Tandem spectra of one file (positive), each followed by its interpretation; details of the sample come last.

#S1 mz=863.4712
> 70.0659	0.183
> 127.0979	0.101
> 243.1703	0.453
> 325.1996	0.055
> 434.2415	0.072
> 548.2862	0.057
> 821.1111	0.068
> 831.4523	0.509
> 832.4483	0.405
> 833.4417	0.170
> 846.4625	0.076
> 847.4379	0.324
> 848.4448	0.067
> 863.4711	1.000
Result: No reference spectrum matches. No confident formula. By mass alone: 127.0979 C5H11N4+, 70.0659 C4H8N+. Often a marker: 70.0659 (proline immonium); isomers are possible. Retention 10.3 min.

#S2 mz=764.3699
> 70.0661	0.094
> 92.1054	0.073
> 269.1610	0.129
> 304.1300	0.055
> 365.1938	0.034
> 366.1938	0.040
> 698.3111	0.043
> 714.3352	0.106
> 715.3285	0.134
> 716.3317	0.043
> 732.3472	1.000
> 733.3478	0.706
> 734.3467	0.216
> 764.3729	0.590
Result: Tentative composition C37H50N9O9+. A better scan would help confirm this. Retention 10.3 min.

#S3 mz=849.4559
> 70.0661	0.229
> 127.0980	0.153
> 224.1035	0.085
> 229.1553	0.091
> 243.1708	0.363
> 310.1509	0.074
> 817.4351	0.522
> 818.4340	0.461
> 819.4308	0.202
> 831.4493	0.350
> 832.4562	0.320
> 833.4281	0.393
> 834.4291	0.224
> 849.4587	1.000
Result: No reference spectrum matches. No confident formula. Mass differences fit H2O to 831.4493, CH4O to 817.4351. By mass alone: 127.0980 C5H11N4+. Retention 10.3 min.

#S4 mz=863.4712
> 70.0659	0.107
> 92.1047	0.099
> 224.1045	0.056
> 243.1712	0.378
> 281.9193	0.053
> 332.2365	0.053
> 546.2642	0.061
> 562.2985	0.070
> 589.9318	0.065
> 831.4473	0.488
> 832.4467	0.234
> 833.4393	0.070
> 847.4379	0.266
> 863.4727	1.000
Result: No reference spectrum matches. No confident formula. Mass differences fit CH4O to 831.4473. By mass alone: 70.0659 C4H8N+. Often a marker: 70.0659 (proline immonium); isomers are possible. Retention 10.3 min.

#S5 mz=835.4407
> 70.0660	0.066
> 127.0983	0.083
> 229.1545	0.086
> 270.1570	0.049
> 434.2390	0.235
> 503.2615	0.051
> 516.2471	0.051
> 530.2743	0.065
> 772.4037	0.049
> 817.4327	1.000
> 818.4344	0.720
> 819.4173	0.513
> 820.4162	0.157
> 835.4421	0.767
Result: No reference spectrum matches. No confident formula. Mass differences fit H2O to 817.4327. By mass alone: 127.0983 C5H11N4+, 70.0660 C4H8N+. Retention 10.3 min.

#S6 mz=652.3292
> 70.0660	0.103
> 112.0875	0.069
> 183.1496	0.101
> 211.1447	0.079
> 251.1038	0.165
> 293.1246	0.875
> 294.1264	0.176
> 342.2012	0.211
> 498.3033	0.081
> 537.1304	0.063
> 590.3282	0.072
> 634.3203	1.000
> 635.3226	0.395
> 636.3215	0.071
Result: Tentative composition C29H46N7O10+. Another ion of the same compound would help confirm this. Estimated probability 0.74. Retention 10.2 min.
Assigned peaks: 634.3203 = C29H44N7O9+; 251.1038 = C12H15N2O4+; 211.1447 = C11H19N2O2+; 183.1496 = C10H19N2O+; 112.0875 = C5H10N3+; 70.0660 = C4H8N+

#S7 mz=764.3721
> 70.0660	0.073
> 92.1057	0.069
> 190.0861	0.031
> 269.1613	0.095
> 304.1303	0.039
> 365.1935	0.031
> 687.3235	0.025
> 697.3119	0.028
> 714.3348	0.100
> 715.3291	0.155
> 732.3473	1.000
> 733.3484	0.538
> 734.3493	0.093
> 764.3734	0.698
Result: Ion C37H50N9O9+, likely [M+H]+ of C37H49N9O9; structure open. A better scan would help confirm this. Estimated probability 0.75. Retention 10.2 min.
Assigned peaks: 764.3734 = C37H50N9O9+ (precursor); 732.3473 = C36H46N9O8+; 70.0660 = C4H8N+

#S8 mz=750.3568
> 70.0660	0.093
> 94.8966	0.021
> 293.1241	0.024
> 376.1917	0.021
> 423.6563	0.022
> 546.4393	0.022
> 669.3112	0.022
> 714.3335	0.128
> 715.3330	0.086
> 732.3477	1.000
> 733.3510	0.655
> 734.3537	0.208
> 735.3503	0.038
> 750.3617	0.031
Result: Tentative composition C36H48N9O9+. A better scan would help confirm this. Estimated probability 0.79. Retention 10.2 min.
Assigned peaks: 750.3617 = C36H48N9O9+ (precursor); 732.3477 = C36H46N9O8+; 70.0660 = C4H8N+

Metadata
Organism: Theonella swinhoei
Acquired on: Q Exactive
Preparation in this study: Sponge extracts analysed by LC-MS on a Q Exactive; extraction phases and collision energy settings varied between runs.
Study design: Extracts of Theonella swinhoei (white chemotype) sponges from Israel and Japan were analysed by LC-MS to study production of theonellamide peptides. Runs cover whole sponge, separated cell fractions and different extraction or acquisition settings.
Study: Theonella swinhoei (white chemotype)
